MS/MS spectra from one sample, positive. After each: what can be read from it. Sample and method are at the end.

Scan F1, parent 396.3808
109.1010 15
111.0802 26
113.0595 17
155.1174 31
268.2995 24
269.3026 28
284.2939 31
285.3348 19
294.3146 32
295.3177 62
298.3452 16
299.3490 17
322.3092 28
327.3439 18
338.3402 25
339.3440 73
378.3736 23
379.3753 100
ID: Low-mass fragments fit 113.0595 C6H9O2+, 111.0802 C7H11O+, 109.1010 C8H13+. Retention time: 2514 s.

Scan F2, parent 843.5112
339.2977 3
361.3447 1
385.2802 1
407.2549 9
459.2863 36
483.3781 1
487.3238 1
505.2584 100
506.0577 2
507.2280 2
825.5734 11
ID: Best ion formula, uncertain: C46H77NaO10P+. A better scan would help confirm this. Retention time: 2521 s.

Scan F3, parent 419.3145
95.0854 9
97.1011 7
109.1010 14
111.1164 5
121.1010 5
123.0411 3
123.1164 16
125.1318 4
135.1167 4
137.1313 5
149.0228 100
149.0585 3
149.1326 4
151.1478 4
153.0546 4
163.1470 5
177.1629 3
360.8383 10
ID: Ion C26H43O4+, likely [M+H]+ of C26H42O4; structure open. Retention time: 2535 s.
Annotated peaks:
  163.1470: C12H19+
  153.0546: C8H9O3+
  149.1326: C11H17+
  149.0228: C8H5O3+
  137.1313: C10H17+
  125.1318: C9H17+
  123.1164: C9H15+
  121.1010: C9H13+
  111.1164: C8H15+
  109.1010: C8H13+
  97.1011: C7H13+
  95.0854: C7H11+
Possible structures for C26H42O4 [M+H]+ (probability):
  30% Diisononyl phthalate, CC(C)CCCCCCOC(=O)c1ccccc1C(=O)OCCCCCCC(C)C
  5% 2-(16-methylheptadecoxycarbonyl)benzoic acid, CC(C)CCCCCCCCCCCCCCCOC(=O)c1ccccc1C(=O)O
  3% Octyl decyl phthalate, CCCCCCCCCCOC(=O)c1ccccc1C(=O)OCCCCCCCC
  62% none of these

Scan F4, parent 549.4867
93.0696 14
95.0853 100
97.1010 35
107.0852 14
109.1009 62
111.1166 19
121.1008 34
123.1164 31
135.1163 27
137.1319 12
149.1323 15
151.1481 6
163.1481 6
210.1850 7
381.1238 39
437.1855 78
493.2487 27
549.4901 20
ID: Best ion formula, uncertain: C35H65O4+. Retention time: 2540 s.
Annotated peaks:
  549.4901: precursor
  163.1481: C12H19+
  151.1481: C11H19+
  149.1323: C11H17+
  137.1319: C10H17+
  135.1163: C10H15+
  123.1164: C9H15+
  121.1008: C9H13+
  111.1166: C8H15+
  109.1009: C8H13+
  107.0852: C8H11+
  97.1010: C7H13+
  95.0853: C7H11+
  93.0696: C7H9+

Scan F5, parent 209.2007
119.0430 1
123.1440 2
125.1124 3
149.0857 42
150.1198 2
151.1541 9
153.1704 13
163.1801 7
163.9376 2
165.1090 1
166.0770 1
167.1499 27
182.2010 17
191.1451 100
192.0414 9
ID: Composition C13H25N2+; not identified further. A better scan would help confirm this. Much of the strong signal is not assigned to this ion. Retention time: 2550 s.

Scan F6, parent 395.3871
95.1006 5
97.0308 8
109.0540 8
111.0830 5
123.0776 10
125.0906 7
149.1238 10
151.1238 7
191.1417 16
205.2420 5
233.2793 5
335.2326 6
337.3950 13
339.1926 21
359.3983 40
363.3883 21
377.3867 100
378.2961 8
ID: Composition C26H51O2+; not identified further. A better scan would help confirm this. Much of the strong signal is not assigned to this ion. Retention time: 2551 s.

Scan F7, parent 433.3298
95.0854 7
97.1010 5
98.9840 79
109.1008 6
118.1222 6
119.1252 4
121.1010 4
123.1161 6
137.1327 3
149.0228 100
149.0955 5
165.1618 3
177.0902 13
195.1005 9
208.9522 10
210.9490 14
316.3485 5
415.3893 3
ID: Best ion formula, uncertain: C27H45O4+. Retention time: 2552 s.
Annotated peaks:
  195.1005: C11H15O3+
  177.0902: C11H13O2+
  149.0955: C10H13O+
  149.0228: C8H5O3+
  123.1161: C9H15+
  109.1008: C8H13+
  97.1010: C7H13+
  95.0854: C7H11+
Possible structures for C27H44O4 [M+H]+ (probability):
  16% 2-O-decyl 1-O-nonyl benzene-1,2-dicarboxylate, CCCCCCCCCCOC(=O)c1ccccc1C(=O)OCCCCCCCCC
  84% none of these

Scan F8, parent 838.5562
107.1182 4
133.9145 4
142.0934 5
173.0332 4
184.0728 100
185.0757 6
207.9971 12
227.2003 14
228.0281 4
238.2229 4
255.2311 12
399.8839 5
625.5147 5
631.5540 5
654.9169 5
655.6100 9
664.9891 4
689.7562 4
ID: Best ion formula, uncertain: C46H81NO10P+. Likely class: Glycerophospholipids. Retention time: 2561 s.
Annotated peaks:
  255.2311: C16H31O2+
  227.2003: C14H27O2+
  184.0728: C5H15NO4P+

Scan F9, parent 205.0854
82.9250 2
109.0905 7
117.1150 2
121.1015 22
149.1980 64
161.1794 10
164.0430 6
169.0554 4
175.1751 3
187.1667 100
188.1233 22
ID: Best ion formula, uncertain: C12H13O3+. A better scan would help confirm this. Much of the strong signal is not assigned to this ion. Retention time: 2573 s.

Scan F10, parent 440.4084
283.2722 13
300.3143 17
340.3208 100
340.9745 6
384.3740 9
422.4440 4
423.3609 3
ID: Best ion formula, uncertain: C27H54NO3+. Retention time: 2596 s.
Annotated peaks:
  340.3208: C21H42NO2+ (C6H12O lost)

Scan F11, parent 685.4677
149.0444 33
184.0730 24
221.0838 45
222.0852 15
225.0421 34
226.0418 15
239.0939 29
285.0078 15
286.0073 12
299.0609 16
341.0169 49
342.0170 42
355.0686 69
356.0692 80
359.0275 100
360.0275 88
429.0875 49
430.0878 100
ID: Likely siloxane background ion. Retention time: 2596 s.

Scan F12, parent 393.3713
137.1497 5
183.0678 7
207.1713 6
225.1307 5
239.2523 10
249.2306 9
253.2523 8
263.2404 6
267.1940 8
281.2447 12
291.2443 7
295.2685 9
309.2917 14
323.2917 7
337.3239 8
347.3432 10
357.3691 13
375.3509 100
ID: Best ion formula, uncertain: C26H49O2+. A better scan would help confirm this. Much of the strong signal is not assigned to this ion. Retention time: 2607 s.

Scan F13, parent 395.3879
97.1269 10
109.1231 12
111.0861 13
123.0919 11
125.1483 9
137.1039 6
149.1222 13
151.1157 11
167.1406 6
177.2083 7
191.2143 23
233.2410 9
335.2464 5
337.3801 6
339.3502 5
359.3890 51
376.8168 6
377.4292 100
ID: Composition C26H51O2+; not identified further. A better scan would help confirm this. Much of the strong signal is not assigned to this ion. Retention time: 2616 s.

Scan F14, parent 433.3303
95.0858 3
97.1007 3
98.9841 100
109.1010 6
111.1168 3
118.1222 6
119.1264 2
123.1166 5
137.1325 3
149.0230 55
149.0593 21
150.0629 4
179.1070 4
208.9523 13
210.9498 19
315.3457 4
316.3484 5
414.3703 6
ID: Best ion formula, uncertain: C27H45O4+. Much of the strong signal is not assigned to this ion. Retention time: 2620 s.

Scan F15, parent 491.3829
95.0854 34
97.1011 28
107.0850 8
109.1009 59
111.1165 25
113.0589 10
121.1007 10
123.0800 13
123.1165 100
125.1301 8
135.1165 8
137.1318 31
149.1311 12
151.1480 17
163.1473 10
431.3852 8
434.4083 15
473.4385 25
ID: Tentative formulas, best first: C29H51N2O4+ (79% of fragment height). Top candidate: [M+H]+ of C29H50N2O4. If C29H51N2O4+: fragments: 163.1473 C12H19+, 151.1480 C11H19+, 149.1311 C11H17+, 137.1318 C10H17+, 135.1165 C10H15+, 123.1165 C9H15+, 123.0800 C8H11O+, 121.1007 C9H13+, 113.0589 C6H9O2+, 111.1165 C8H15+, 109.1009 C8H13+, 107.0850 C8H11+, 97.1011 C7H13+, 95.0854 C7H11+. Retention time: 2637 s.

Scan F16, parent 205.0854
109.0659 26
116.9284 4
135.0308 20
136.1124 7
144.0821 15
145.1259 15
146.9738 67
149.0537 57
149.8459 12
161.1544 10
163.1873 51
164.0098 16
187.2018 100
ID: Composition C12H13O3+; not identified further. A better scan would help confirm this. Much of the strong signal is not assigned to this ion. Retention time: 2639 s.

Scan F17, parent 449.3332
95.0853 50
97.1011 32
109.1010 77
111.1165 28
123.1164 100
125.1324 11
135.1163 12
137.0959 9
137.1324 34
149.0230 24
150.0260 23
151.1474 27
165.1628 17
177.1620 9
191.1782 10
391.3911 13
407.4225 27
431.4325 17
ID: Low-mass fragments fit 165.1628 C12H21+, 151.1474 C11H19+, 137.1324 C10H17+, 137.0959 C9H13O+, 135.1163 C10H15+, 125.1324 C9H17+, 123.1164 C9H15+, 111.1165 C8H15+, 109.1010 C8H13+, 97.1011 C7H13+, 95.0853 C7H11+. Retention time: 2639 s.

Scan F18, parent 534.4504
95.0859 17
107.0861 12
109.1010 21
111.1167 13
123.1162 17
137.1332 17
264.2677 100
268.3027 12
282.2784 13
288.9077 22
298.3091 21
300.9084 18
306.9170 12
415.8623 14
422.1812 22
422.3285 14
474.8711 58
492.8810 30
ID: Best ion formula, uncertain: C33H60NO4+. Retention time: 2640 s.

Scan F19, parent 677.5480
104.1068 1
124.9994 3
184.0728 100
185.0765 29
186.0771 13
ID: Best ion formula, uncertain: C37H76N2O6P+. The selected precursor is its M+2 isotope peak. Retention time: 2644 s.

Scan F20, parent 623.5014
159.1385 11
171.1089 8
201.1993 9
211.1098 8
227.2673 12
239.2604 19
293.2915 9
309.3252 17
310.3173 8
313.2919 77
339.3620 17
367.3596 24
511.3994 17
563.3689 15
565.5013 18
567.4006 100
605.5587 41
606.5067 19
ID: Composition C41H67O4+; not identified further. A better scan would help confirm this. Retention time: 2646 s.

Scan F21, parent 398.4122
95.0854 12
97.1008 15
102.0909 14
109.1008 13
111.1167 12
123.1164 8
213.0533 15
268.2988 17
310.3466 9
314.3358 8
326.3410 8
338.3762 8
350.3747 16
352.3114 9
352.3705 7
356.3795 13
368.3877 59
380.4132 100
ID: Low-mass fragments fit 123.1164 C9H15+, 111.1167 C8H15+, 109.1008 C8H13+, 97.1008 C7H13+, 95.0854 C7H11+. Retention time: 2648 s.

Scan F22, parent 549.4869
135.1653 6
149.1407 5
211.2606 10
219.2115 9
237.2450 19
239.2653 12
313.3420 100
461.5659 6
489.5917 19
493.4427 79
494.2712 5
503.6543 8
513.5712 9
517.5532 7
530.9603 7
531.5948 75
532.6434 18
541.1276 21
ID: Composition C35H65O4+; not identified further. A better scan would help confirm this. Much of the strong signal is not assigned to this ion. Retention time: 2674 s.

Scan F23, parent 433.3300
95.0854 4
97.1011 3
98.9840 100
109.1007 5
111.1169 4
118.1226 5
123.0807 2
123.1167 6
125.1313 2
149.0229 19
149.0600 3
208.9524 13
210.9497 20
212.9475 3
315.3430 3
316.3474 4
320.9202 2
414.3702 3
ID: Best ion formula, uncertain: C27H45O4+. A better scan would help confirm this. Retention time: 2685 s.

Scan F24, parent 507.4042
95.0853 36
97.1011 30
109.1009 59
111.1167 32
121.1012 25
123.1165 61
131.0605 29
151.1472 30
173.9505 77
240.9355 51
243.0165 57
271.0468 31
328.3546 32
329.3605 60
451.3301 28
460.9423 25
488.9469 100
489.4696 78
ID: Low-mass fragments fit 151.1472 C11H19+, 131.0605 C8H7N2+, 123.1165 C9H15+, 121.1012 C9H13+, 111.1167 C8H15+, 109.1009 C8H13+, 97.1011 C7H13+, 95.0853 C7H11+. Retention time: 2695 s.

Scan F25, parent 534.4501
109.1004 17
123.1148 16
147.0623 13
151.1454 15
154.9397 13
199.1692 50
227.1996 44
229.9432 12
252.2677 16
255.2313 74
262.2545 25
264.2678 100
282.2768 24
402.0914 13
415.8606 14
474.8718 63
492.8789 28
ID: Best ion formula, uncertain: C33H60NO4+. A better scan would help confirm this. Retention time: 2697 s.
Annotated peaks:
  264.2678: C18H34N+
  255.2313: C16H31O2+
  252.2677: C17H34N+
  227.1996: C14H27O2+
  199.1692: C12H23O2+
  109.1004: C8H13+

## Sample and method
Species: Homo sapiens
Acquired on: LTQ Orbitrap Velos
Time: 24 h
Treatment: mock infection (control)
Method: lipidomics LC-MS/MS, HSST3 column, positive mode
Material: primary lung fibroblasts
Title: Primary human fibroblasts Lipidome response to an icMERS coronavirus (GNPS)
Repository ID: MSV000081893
